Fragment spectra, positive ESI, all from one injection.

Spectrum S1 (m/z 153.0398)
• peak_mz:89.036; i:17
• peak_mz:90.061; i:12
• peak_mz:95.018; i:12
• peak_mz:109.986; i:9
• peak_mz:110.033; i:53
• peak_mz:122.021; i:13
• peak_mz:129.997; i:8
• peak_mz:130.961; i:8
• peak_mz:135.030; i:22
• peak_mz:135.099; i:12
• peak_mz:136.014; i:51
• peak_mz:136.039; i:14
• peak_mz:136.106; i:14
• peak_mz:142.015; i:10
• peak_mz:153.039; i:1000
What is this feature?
Likely formula C5H4N4O2 ([M+H]+, ion C5H5N4O2+). Retention time: 0.6 min.

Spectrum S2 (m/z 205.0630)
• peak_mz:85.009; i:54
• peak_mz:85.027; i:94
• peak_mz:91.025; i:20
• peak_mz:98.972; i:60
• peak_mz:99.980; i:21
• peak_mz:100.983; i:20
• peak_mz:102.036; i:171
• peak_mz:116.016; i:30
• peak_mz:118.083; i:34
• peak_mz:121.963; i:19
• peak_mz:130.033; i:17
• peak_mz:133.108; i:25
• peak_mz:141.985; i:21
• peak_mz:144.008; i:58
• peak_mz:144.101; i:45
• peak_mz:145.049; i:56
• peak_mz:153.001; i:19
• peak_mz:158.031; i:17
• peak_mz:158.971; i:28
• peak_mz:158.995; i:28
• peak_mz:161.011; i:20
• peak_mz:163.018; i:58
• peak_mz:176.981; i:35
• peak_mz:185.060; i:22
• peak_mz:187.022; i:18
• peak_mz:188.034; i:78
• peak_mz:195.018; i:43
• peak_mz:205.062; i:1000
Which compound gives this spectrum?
Ion formula C7H13N2O3S+; adduct and structure open. A better scan would help confirm this. Retention time: 0.5 min.

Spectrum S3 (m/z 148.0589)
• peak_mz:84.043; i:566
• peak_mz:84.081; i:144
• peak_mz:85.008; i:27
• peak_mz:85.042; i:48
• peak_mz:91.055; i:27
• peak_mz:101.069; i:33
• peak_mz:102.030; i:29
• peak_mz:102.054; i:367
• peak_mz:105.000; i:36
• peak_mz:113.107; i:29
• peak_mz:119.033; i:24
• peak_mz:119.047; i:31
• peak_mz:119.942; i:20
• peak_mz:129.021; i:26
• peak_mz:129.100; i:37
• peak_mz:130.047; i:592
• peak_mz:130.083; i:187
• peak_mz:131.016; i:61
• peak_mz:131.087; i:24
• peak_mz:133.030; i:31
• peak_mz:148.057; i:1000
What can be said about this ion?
Losses from the precursor: H2O to 130.047, CH2O2 to 102.054, CH2O2 + H2O to 84.043. By mass alone: 102.054 C4H8NO2+. No formula scored well. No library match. Retention time: 0.4 min.

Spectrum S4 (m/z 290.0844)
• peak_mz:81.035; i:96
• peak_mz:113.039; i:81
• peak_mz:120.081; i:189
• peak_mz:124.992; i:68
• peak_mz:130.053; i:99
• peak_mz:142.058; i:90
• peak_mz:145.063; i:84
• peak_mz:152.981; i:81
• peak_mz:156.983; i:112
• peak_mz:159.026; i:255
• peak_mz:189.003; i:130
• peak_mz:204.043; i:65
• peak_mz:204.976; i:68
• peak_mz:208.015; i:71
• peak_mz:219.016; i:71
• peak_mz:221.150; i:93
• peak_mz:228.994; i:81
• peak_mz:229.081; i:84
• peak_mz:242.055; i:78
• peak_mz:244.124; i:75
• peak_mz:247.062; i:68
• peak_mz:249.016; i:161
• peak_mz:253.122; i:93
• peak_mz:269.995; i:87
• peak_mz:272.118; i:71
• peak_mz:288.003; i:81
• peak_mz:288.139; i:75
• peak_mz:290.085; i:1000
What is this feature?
Best ion formula, uncertain: C10H13N5NaO4+. Another ion of the same compound would help confirm this. Retention time: 0.9 min.

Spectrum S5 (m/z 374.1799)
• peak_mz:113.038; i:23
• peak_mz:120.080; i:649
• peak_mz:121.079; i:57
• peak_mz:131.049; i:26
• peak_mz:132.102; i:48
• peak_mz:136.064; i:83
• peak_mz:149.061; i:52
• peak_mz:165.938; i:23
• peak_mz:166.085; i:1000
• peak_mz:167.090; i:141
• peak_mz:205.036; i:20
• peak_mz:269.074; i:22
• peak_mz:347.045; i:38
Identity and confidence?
By mass alone: 120.080 C8H10N+. Candidate ion formulas, none certain: C17H28NO8+, score 0.57. The first would be C17H24O8 as [M+NH4]+. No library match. Retention time: 0.7 min.

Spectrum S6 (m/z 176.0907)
• peak_mz:84.044; i:250; ion:C4H6NO+ (C3H8O3 lost)
• peak_mz:85.027; i:17; ion:C4H5O2+ (C3H9NO2 lost)
• peak_mz:85.046; i:9
• peak_mz:112.074; i:25; ion:C6H10NO+ (CH2O2 + H2O lost)
• peak_mz:116.067; i:9
• peak_mz:130.049; i:415; ion:C5H8NO3+ (C2H6O lost)
• peak_mz:130.085; i:401; ion:C6H12NO2+ (CH2O2 lost)
• peak_mz:131.033; i:37; ion:C5H7O4+ (C2H7N lost)
• peak_mz:131.051; i:24
• peak_mz:131.089; i:18
• peak_mz:158.077; i:16
• peak_mz:159.065; i:61; ion:C7H11O4+ (NH3 lost)
• peak_mz:160.075; i:16
• peak_mz:176.091; i:1000; ion:C7H14NO4+ (precursor)
Identity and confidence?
[M+H]+ of C7H13NO4, probably Poly(gamma-ethyl L-glutamate), CCOC(=O)CCC(N)C(=O)O. Retention time: 0.3 min.
Candidates for C7H13NO4 [M+H]+, with the chance of each: Poly(gamma-ethyl L-glutamate), CCOC(=O)CCC(N)C(=O)O (0.75); something else (0.25)

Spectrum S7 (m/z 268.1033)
• peak_mz:136.061; i:1000; ion:C5H6N5+ protonated adenine
• peak_mz:137.063; i:61
• peak_mz:268.103; i:882; ion:C10H14N5O4+ (precursor)
Best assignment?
[M+H]+ of C10H13N5O4, probably Adenosine, Nc1ncnc2c1ncn2C1OC(CO)C(O)C1O. Retention time: 0.4 min.
Candidates for C10H13N5O4 [M+H]+, with the chance of each: Adenosine, Nc1ncnc2c1ncn2C1OC(CO)C(O)C1O (0.78); something else (0.22)

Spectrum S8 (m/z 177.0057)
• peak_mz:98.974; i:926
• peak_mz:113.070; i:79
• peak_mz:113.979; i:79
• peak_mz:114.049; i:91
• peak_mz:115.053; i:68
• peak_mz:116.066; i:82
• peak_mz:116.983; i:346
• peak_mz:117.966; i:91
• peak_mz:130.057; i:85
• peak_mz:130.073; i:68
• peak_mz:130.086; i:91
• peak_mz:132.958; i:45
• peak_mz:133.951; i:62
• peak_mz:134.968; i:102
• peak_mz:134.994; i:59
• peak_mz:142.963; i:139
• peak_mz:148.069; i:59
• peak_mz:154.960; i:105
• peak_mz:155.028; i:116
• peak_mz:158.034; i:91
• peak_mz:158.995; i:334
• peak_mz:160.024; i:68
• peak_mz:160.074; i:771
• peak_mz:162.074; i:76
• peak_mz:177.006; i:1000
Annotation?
Losses from the precursor: H2O to 158.995, C2H4O2 to 116.983. No formula scored well. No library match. Retention time: 0.8 min.

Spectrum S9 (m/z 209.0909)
• peak_mz:83.046; i:31
• peak_mz:87.043; i:31; ion:C4H7O2+
• peak_mz:88.038; i:34
• peak_mz:91.053; i:30; ion:C7H7+
• peak_mz:94.063; i:128
• peak_mz:95.067; i:33
• peak_mz:98.975; i:40
• peak_mz:107.067; i:31
• peak_mz:118.062; i:72
• peak_mz:120.043; i:125; ion:C7H6NO+ (piece *C(=O)c1ccccc1N)
• peak_mz:136.076; i:228
• peak_mz:146.059; i:254; ion:C9H8NO+ (CH5NO2 lost)
• peak_mz:147.065; i:40
• peak_mz:150.055; i:118; ion:C8H8NO2+ (C2H5NO lost)
• peak_mz:156.980; i:50
• peak_mz:159.027; i:43
• peak_mz:162.993; i:71
• peak_mz:163.082; i:52
• peak_mz:167.041; i:43
• peak_mz:172.122; i:40
• peak_mz:174.056; i:121
• peak_mz:181.003; i:37
• peak_mz:187.007; i:82
• peak_mz:187.028; i:52
• peak_mz:192.065; i:560; ion:C10H10NO3+ (NH3 lost)
• peak_mz:192.138; i:89
• peak_mz:193.070; i:92
• peak_mz:209.090; i:1000; ion:C10H13N2O3+ (precursor)
Identity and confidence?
Best structure, with high confidence: Kynurenine, Nc1ccccc1C(=O)CC(N)C(=O)O (C10H12N2O3, [M+H]+). A better scan would help confirm this. Retention time: 0.9 min.
Candidates for C10H12N2O3 [M+H]+, with the chance of each: Kynurenine, Nc1ccccc1C(=O)CC(N)C(=O)O (0.93); something else (0.07)

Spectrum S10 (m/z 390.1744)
• peak_mz:85.029; i:20
• peak_mz:119.046; i:102
• peak_mz:123.042; i:74
• peak_mz:136.074; i:279; ion:C8H10NO+
• peak_mz:147.043; i:57; ion:C9H7O2+
• peak_mz:148.061; i:21
• peak_mz:149.026; i:58
• peak_mz:165.053; i:357; ion:C9H9O3+
• peak_mz:166.050; i:30
• peak_mz:182.080; i:1000; ion:C9H12NO3+
• peak_mz:183.083; i:70
• peak_mz:184.057; i:32
• peak_mz:228.077; i:27
• peak_mz:268.101; i:28
• peak_mz:274.043; i:24
• peak_mz:330.025; i:24
• peak_mz:332.123; i:32
• peak_mz:347.039; i:28
• peak_mz:385.930; i:26
Which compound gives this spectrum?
Best ion formula, uncertain: C17H28NO9+. Retention time: 0.6 min.

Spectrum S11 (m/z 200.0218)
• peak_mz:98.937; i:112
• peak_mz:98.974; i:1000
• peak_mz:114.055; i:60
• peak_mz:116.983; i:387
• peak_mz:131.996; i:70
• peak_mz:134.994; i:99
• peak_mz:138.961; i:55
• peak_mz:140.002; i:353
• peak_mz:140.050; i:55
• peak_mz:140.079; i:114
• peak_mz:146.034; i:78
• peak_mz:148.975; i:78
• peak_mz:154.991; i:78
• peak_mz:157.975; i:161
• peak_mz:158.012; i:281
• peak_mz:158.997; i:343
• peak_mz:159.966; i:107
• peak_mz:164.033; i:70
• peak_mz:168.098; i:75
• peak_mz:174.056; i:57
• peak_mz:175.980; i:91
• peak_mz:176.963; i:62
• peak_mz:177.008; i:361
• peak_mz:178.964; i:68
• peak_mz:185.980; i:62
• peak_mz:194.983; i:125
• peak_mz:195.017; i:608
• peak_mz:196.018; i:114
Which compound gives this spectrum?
Likely calcium adduct ion: CaC6H10NO4+. Retention time: 0.9 min.

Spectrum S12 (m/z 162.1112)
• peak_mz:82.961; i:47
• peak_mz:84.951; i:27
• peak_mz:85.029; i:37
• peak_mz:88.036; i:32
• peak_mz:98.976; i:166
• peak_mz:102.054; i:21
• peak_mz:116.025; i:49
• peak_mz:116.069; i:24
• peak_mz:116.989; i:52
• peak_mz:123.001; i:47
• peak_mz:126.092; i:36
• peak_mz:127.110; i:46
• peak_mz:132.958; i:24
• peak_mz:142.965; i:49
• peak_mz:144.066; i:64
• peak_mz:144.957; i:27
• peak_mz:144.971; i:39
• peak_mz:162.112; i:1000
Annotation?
Best ion formula, uncertain: C7H16NO3+. A better scan would help confirm this. Retention time: 0.5 min.

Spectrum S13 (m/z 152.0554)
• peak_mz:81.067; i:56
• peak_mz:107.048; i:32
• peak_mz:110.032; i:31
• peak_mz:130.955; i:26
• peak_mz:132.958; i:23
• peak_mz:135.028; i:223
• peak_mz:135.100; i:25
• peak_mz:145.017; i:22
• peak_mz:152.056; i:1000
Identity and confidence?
Best ion formula, uncertain: C5H6N5O+. A better scan would help confirm this. Retention time: 0.9 min.

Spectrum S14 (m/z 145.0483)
• peak_mz:81.032; i:176; ion:C5H5O+ (CH2O2 + H2O lost)
• peak_mz:83.009; i:74
• peak_mz:85.028; i:1000; ion:C4H5O2+ (C2H4O2 lost)
• peak_mz:86.029; i:56
• peak_mz:86.060; i:71
• peak_mz:87.042; i:56
• peak_mz:97.027; i:499; ion:C5H5O2+ (CH4O2 lost)
• peak_mz:98.973; i:176
• peak_mz:99.043; i:122; ion:C5H7O2+ (CH2O2 lost)
• peak_mz:99.968; i:69
• peak_mz:102.026; i:81
• peak_mz:109.026; i:74
• peak_mz:109.067; i:76
• peak_mz:110.974; i:61
• peak_mz:112.989; i:43
• peak_mz:115.032; i:64
• peak_mz:116.986; i:38
• peak_mz:127.038; i:318; ion:C6H7O3+ (H2O lost)
• peak_mz:127.072; i:64
• peak_mz:134.975; i:84
• peak_mz:139.027; i:41
• peak_mz:142.038; i:92
• peak_mz:145.048; i:527; ion:C6H9O4+ (precursor)
Which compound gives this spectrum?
Best ion formula, uncertain: C6H9O4+. Possibly formed in the source. Retention time: 0.7 min.

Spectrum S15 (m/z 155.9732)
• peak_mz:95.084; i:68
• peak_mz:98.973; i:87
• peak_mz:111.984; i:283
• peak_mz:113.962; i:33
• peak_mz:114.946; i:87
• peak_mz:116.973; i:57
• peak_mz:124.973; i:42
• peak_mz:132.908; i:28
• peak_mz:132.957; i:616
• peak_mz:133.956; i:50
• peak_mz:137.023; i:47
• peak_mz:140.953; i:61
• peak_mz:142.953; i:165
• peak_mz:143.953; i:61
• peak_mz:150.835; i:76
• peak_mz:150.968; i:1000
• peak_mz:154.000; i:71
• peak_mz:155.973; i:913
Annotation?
Reads as inorganic or metal-containing ion. Retention time: 0.7 min.

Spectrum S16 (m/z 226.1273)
• peak_mz:85.029; i:260
• peak_mz:91.039; i:183; ion:C3H7O3+
• peak_mz:97.026; i:104
• peak_mz:97.993; i:62
• peak_mz:98.980; i:94
• peak_mz:100.979; i:60
• peak_mz:109.028; i:68; ion:C6H5O2+
• peak_mz:112.052; i:194
• peak_mz:118.917; i:60
• peak_mz:119.068; i:70
• peak_mz:123.051; i:92
• peak_mz:127.035; i:109
• peak_mz:143.997; i:60
• peak_mz:145.048; i:682; ion:C6H9O4+ (C2H11NO2 lost)
• peak_mz:146.052; i:160
• peak_mz:162.073; i:66
• peak_mz:162.994; i:58
• peak_mz:163.059; i:1000; ion:C6H11O5+ (C2H9NO lost)
• peak_mz:180.082; i:190
• peak_mz:181.086; i:77
• peak_mz:181.158; i:64
• peak_mz:182.994; i:62
• peak_mz:185.030; i:58
• peak_mz:190.055; i:66
• peak_mz:191.136; i:64
• peak_mz:192.036; i:60
• peak_mz:209.085; i:143
• peak_mz:226.126; i:659; ion:C8H20NO6+ (precursor)
Annotation?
Tentatively Eleutheroside C, CCOC1OC(CO)C(O)C(O)C1O or a related isomer (C8H16O6, [M+NH4]+). Retention time: 0.5 min.
Candidates for C8H16O6 [M+NH4]+, with the chance of each: Eleutheroside C, CCOC1OC(CO)C(O)C(O)C1O (0.67); something else (0.33)

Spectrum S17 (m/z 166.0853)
• peak_mz:119.047; i:54
• peak_mz:120.049; i:22
• peak_mz:120.080; i:1000; ion:C8H10N+ phenylalanine immonium
• peak_mz:121.082; i:94
• peak_mz:123.042; i:131; ion:C7H7O2+ (C2H5N lost)
• peak_mz:131.047; i:27
• peak_mz:147.042; i:40
• peak_mz:147.064; i:25
• peak_mz:149.058; i:52; ion:C9H9O2+ (NH3 lost)
• peak_mz:166.085; i:792; ion:C9H12NO2+ (precursor)
Which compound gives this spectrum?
[M+H]+ of C9H11NO2, probably Phenylalanine, NC(Cc1ccccc1)C(=O)O. A better scan would help confirm this. Retention time: 0.6 min.
Candidates for C9H11NO2 [M+H]+, with the chance of each: Phenylalanine, NC(Cc1ccccc1)C(=O)O (0.79); something else (0.21)

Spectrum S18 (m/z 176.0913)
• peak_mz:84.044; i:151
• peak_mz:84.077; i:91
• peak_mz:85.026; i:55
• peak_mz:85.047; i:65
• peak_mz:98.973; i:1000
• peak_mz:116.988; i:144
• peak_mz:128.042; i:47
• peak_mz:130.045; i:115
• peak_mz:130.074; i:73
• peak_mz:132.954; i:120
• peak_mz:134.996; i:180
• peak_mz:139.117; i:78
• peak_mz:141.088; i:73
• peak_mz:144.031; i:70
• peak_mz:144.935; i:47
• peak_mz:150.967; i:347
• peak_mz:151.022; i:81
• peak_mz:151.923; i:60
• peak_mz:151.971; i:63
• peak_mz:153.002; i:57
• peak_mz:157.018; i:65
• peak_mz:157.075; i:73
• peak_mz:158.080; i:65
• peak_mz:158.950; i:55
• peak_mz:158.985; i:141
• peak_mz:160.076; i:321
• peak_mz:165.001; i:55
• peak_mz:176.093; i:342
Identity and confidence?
Best ion formula, uncertain: C7H14NO4+. Some main peaks are unassigned, so the spectrum may be mixed. Retention time: 0.8 min.

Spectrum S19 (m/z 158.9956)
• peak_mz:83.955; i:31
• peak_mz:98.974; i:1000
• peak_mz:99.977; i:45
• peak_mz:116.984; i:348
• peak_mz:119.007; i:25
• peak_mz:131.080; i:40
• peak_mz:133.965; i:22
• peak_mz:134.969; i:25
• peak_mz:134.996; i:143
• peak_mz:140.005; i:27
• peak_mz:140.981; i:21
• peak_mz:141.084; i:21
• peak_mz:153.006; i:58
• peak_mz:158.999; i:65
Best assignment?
Reads as inorganic or metal-containing ion. Retention time: 1.1 min.

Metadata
Source: Mus musculus
Acquired on: maXis
Health: autism spectrum disorder model
Study: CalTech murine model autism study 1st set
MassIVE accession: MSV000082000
